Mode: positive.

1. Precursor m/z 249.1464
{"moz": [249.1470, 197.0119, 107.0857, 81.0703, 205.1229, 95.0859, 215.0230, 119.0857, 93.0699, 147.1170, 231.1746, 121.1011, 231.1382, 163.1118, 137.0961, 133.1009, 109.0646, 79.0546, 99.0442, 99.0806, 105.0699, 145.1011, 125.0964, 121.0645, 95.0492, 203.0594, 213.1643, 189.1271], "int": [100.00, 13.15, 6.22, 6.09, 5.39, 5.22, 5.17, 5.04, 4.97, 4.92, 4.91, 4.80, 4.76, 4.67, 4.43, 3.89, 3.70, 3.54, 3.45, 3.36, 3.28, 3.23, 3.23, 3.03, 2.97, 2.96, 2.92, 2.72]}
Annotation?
Ion formula probably C13H22NaO3+. Another ion of the same compound would help confirm this. Eluted at 245 s.
Annotated peaks: m/z 79.0546 C6H7+; m/z 81.0703 C6H9+; m/z 93.0699 C7H9+; m/z 95.0492 C6H7O+; m/z 95.0859 C7H11+; m/z 99.0442 C5H7O2+; m/z 99.0806 C6H11O+; m/z 105.0699 C8H9+; m/z 107.0857 C8H11+; m/z 109.0646 C7H9O+; m/z 119.0857 C9H11+; m/z 121.0645 C8H9O+; m/z 121.1011 C9H13+; m/z 125.0964 C8H13O+; m/z 133.1009 C10H13+; m/z 137.0961 C9H13O+; m/z 145.1011 C11H13+; m/z 147.1170 C11H15+; m/z 163.1118 C11H15O+; m/z 189.1271 C13H17O+; m/z 249.1470 C13H22NaO3+ (precursor)

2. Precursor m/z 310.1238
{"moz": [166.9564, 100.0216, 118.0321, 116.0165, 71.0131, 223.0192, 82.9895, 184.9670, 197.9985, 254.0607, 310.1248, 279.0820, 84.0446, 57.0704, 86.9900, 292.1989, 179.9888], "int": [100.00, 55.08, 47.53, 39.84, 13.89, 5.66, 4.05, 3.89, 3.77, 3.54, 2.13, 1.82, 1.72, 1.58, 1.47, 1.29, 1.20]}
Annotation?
Ion formula probably C12H25NO4PS+. Eluted at 247 s.
Annotated peaks: m/z 82.9895 H4O3P+; m/z 100.0216 C4H6NS+; m/z 116.0165 C4H6NOS+; m/z 118.0321 C4H8NOS+; m/z 166.9564 C3H4O4PS+; m/z 223.0192 C7H12O4PS+; m/z 310.1248 C12H25NO4PS+ (precursor)
Chance of each structure for C12H24NO4PS [M+H]+: CCCCOP(=O)(OCCCC)SC=CC(=O)NC (in silico) (13%); other (87%)

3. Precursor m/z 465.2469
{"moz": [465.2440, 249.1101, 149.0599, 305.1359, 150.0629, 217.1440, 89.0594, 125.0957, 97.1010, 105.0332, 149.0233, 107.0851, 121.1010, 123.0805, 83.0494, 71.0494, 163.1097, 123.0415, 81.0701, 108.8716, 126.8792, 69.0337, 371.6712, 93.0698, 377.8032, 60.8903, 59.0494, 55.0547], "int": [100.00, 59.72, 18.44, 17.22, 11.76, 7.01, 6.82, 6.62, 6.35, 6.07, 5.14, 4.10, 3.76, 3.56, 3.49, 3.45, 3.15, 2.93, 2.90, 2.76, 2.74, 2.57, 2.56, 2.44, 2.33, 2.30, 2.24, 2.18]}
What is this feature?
Ion formula probably C23H38NaO8+. This scan alone may not settle the call. Eluted at 249 s.
Annotated peaks: m/z 69.0337 C4H5O+; m/z 71.0494 C4H7O+; m/z 81.0701 C6H9+; m/z 83.0494 C5H7O+; m/z 89.0594 C4H9O2+; m/z 93.0698 C7H9+; m/z 97.1010 C7H13+; m/z 105.0332 C7H5O+; m/z 107.0851 C8H11+; m/z 121.1010 C9H13+; m/z 123.0415 C5H8NaO2+; m/z 123.0805 C8H11O+; m/z 125.0957 C8H13O+; m/z 149.0233 C8H5O3+; m/z 149.0599 C9H9O2+; m/z 163.1097 C9H16NaO+; m/z 217.1440 C11H21O4+; m/z 249.1101 C12H18NaO4+; m/z 305.1359 C15H22NaO5+; m/z 465.2440 C23H38NaO8+ (precursor)

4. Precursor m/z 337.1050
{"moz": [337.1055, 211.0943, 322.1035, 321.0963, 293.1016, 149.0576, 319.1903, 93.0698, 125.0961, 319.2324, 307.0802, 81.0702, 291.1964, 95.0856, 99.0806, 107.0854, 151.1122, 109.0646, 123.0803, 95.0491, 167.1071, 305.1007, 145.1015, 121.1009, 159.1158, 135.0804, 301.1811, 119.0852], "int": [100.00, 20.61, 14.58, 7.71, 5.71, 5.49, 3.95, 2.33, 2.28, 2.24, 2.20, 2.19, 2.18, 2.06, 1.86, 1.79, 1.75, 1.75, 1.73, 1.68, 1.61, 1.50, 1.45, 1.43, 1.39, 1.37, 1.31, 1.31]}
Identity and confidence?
Ion formula probably C18H18NaO5+. This scan alone may not settle the call. Eluted at 241 s.

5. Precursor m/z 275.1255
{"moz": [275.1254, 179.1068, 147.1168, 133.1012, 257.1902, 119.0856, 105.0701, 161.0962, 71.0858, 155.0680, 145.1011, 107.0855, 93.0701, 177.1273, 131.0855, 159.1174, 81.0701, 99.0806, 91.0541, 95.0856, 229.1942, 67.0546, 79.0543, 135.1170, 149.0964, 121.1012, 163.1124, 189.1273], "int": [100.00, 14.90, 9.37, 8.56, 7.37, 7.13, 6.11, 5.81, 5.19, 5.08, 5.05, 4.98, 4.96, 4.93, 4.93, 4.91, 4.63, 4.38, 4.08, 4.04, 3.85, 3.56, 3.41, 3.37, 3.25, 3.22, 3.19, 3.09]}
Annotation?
Ion formula probably C14H20NaO4+. Eluted at 248 s.
Annotated peaks: m/z 67.0546 C5H7+; m/z 71.0858 C5H11+; m/z 79.0543 C6H7+; m/z 81.0701 C6H9+; m/z 91.0541 C7H7+; m/z 93.0701 C7H9+; m/z 95.0856 C7H11+; m/z 99.0806 C6H11O+; m/z 105.0701 C8H9+; m/z 107.0855 C8H11+; m/z 119.0856 C9H11+; m/z 121.1012 C9H13+; m/z 131.0855 C10H11+; m/z 133.1012 C10H13+; m/z 135.1170 C10H15+; m/z 145.1011 C11H13+; m/z 147.1168 C11H15+; m/z 149.0964 C10H13O+; m/z 155.0680 C6H12NaO3+; m/z 159.1174 C12H15+; m/z 161.0962 C11H13O+; m/z 163.1124 C11H15O+; m/z 177.1273 C12H17O+; m/z 179.1068 C11H15O2+; m/z 189.1273 C13H17O+; m/z 275.1254 C14H20NaO4+ (precursor)

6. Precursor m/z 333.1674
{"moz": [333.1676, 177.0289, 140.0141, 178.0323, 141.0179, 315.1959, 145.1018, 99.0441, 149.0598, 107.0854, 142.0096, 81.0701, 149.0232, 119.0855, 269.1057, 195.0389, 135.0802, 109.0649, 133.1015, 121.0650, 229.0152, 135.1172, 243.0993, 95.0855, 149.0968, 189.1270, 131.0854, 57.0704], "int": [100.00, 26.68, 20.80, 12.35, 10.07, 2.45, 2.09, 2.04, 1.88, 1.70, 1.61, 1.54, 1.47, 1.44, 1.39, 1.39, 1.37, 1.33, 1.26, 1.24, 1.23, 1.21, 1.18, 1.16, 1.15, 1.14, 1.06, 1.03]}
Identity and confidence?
Ion formula probably C17H26NaO5+. This scan alone may not settle the call. Eluted at 246 s.

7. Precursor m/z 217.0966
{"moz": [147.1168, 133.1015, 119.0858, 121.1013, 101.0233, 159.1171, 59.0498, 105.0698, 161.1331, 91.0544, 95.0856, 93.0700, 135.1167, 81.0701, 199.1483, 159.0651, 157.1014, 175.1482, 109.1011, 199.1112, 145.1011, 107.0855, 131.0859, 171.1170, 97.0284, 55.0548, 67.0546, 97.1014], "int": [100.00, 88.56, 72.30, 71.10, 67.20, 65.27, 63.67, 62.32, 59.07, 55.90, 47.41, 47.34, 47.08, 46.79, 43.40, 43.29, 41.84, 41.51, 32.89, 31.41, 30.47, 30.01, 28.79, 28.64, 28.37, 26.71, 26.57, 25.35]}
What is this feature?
By mass alone: 145.1011 C11H13+, 133.1015 C10H13+, 131.0859 C10H11+, 121.1013 C9H13+, 119.0858 C9H11+, 109.1011 C8H13+, 107.0855 C8H11+, 105.0698 C8H9+, 97.1014 C7H13+, 97.0284 C5H5O2+, 95.0856 C7H11+, 93.0700 C7H9+, 91.0544 C7H7+, 81.0701 C6H9+, 67.0546 C5H7+, 59.0498 C3H7O+, 55.0548 C4H7+. Often a marker: 91.0544 (benzyl or tropylium); isomers are possible. Eluted at 246 s.

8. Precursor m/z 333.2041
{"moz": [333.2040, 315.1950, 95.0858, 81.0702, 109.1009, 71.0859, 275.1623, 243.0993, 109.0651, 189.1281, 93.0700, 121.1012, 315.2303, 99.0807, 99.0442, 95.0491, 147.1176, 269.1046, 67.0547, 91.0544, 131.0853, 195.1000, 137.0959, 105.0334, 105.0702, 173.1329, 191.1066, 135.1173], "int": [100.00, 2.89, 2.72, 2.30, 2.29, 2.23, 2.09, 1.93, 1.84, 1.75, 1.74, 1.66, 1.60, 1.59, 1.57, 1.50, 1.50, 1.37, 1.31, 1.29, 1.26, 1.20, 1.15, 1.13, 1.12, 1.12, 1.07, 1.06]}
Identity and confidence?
Ion formula probably C18H30NaO4+. Eluted at 249 s.
Annotated peaks: m/z 67.0547 C5H7+; m/z 71.0859 C5H11+; m/z 81.0702 C6H9+; m/z 91.0544 C7H7+; m/z 93.0700 C7H9+; m/z 95.0491 C6H7O+; m/z 95.0858 C7H11+; m/z 99.0442 C5H7O2+; m/z 99.0807 C6H11O+; m/z 105.0334 C7H5O+; m/z 105.0702 C8H9+; m/z 109.0651 C7H9O+; m/z 109.1009 C8H13+; m/z 121.1012 C9H13+; m/z 131.0853 C10H11+; m/z 135.1173 C10H15+; m/z 137.0959 C9H13O+; m/z 147.1176 C11H15+; m/z 173.1329 C13H17+; m/z 189.1281 C13H17O+; m/z 191.1066 C12H15O2+; m/z 195.1000 C9H16NaO3+; m/z 275.1623 C15H24NaO3+; m/z 333.2040 C18H30NaO4+ (precursor)

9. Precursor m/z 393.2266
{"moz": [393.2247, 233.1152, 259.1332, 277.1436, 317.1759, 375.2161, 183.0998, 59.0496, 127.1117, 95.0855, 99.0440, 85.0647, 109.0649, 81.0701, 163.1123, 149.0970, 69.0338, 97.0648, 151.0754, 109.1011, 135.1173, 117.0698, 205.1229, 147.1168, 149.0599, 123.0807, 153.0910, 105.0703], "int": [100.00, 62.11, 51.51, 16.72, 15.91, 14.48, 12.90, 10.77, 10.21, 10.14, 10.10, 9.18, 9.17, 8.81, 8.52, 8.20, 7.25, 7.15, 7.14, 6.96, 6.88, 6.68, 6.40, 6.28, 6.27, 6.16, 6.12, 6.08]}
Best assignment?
Mass differences fit H2O to 375.2161. By mass alone: 163.1123 C11H15O+, 147.1168 C11H15+, 135.1173 C10H15+, 127.1117 C8H15O+, 123.0807 C8H11O+, 117.0698 C9H9+, 109.1011 C8H13+, 109.0649 C7H9O+, 105.0703 C8H9+, 99.0440 C5H7O2+, 97.0648 C6H9O+, 95.0855 C7H11+, 85.0647 C5H9O+, 81.0701 C6H9+, 69.0338 C4H5O+, 59.0496 C3H7O+. Eluted at 243 s.

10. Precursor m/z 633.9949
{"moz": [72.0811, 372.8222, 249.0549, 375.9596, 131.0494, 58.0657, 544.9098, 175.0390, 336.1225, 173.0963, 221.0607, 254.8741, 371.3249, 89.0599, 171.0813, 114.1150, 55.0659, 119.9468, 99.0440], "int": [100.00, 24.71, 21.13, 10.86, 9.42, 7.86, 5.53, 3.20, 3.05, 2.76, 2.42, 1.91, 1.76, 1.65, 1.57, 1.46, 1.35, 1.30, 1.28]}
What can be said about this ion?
By mass alone: 72.0811 C4H10N+, 58.0657 C3H8N+. Eluted at 244 s.

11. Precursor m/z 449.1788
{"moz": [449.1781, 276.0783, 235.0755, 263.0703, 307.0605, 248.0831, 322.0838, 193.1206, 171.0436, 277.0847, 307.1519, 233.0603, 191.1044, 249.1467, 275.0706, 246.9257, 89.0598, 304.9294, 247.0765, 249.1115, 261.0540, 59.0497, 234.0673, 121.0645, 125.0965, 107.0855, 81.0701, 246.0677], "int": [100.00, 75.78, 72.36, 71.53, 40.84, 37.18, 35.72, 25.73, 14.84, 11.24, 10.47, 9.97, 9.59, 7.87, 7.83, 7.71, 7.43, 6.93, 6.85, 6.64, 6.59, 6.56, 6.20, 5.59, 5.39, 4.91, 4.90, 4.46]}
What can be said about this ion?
Ion formula probably C21H30NaO9+. This scan alone may not settle the call. Eluted at 242 s.

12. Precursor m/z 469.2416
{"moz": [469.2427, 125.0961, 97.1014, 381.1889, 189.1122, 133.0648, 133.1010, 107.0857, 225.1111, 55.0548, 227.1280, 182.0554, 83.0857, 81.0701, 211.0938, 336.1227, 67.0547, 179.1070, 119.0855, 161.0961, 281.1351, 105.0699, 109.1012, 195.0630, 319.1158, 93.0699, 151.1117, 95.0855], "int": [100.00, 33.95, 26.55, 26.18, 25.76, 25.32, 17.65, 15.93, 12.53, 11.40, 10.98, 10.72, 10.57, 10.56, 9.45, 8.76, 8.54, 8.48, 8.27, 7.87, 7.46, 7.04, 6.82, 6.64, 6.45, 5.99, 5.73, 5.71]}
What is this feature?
By mass alone: 151.1117 C10H15O+, 133.1010 C10H13+, 125.0961 C8H13O+, 119.0855 C9H11+, 109.1012 C8H13+, 107.0857 C8H11+, 105.0699 C8H9+, 97.1014 C7H13+, 95.0855 C7H11+, 93.0699 C7H9+, 83.0857 C6H11+, 81.0701 C6H9+, 67.0547 C5H7+, 55.0548 C4H7+. Eluted at 248 s.

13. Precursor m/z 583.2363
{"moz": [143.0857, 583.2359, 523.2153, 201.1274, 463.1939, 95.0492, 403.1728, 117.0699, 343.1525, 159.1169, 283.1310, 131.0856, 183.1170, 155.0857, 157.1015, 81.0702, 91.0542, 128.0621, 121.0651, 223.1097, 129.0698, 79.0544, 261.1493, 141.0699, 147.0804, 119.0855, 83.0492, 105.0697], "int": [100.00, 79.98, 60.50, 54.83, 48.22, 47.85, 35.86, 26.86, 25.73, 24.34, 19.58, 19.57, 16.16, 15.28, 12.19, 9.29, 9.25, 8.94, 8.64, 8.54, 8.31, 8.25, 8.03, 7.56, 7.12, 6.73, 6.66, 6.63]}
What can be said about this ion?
Ion formula probably C26H40NaO13+. Eluted at 244 s.
Annotated peaks: m/z 79.0544 C6H7+; m/z 81.0702 C6H9+; m/z 83.0492 C5H7O+; m/z 91.0542 C7H7+; m/z 95.0492 C6H7O+; m/z 105.0697 C8H9+; m/z 117.0699 C9H9+; m/z 119.0855 C9H11+; m/z 121.0651 C8H9O+; m/z 129.0698 C10H9+; m/z 131.0856 C10H11+; m/z 141.0699 C11H9+; m/z 143.0857 C11H11+; m/z 147.0804 C10H11O+; m/z 155.0857 C12H11+; m/z 157.1015 C12H13+; m/z 159.1169 C12H15+; m/z 183.1170 C14H15+; m/z 201.1274 C14H17O+; m/z 223.1097 C14H16NaO+; m/z 261.1493 C16H21O3+; m/z 283.1310 C16H20NaO3+; m/z 343.1525 C18H24NaO5+; m/z 403.1728 C20H28NaO7+; m/z 463.1939 C22H32NaO9+; m/z 523.2153 C24H36NaO11+; m/z 583.2359 C26H40NaO13+ (precursor)

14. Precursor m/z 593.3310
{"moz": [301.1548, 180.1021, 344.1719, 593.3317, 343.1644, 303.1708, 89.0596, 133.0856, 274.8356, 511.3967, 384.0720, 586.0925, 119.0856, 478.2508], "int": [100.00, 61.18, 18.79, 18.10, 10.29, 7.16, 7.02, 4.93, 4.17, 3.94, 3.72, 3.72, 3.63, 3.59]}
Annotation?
[M+H]+ of C33H44N4O6; best candidate, uncertain: Urobilinogen, CCC1=C(C)C(Cc2[nH]c(Cc3[nH]c(CC4NC(=O)C(C)=C4CC)c(C)c3CCC(=O)O)c(CCC(=O)O)c2C)NC1=O. Eluted at 245 s.
Annotated peaks: m/z 180.1021 C10H14NO2+; m/z 301.1548 C17H21N2O3+; m/z 303.1708 C17H23N2O3+; m/z 343.1644 C19H23N2O4+; m/z 593.3317 C33H45N4O6+ (precursor)
Chance of each structure for C33H44N4O6 [M+H]+: Urobilinogen, CCC1=C(C)C(Cc2[nH]c(Cc3[nH]c(CC4NC(=O)C(C)=C4CC)c(C)c3CCC(=O)O)c(CCC(=O)O)c2C)NC1=O (62%); CCC1=C(C)C(Cc2[nH]c(Cc3[nH]c(CC4NC(=O)C(CC)=C4C)c(C)c3CCC(=O)O)c(CCC(=O)O)c2C)NC1=O (4%); other (34%)

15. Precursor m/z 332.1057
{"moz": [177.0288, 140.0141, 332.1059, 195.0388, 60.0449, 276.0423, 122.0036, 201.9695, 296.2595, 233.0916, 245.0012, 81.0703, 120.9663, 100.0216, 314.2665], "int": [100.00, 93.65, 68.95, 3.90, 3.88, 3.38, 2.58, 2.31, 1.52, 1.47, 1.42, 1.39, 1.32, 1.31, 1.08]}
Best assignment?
Ion formula probably C12H24NNaO4PS+. Eluted at 247 s.
Annotated peaks: m/z 177.0288 C4H11NaO4P+; m/z 332.1059 C12H24NNaO4PS+ (precursor)

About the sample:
Organism: Homo sapiens
Acquired on: Q Exactive
Sample metadata: material: feces swab; treatment: bacteriophage therapy with antibiotics; time: day 12; extract: ethanol-water (9:1); clinical group: Staphylococcus aureus device infection; method: C18 reverse phase, positive ESI, Q Exactive
Title: Bacteriophage
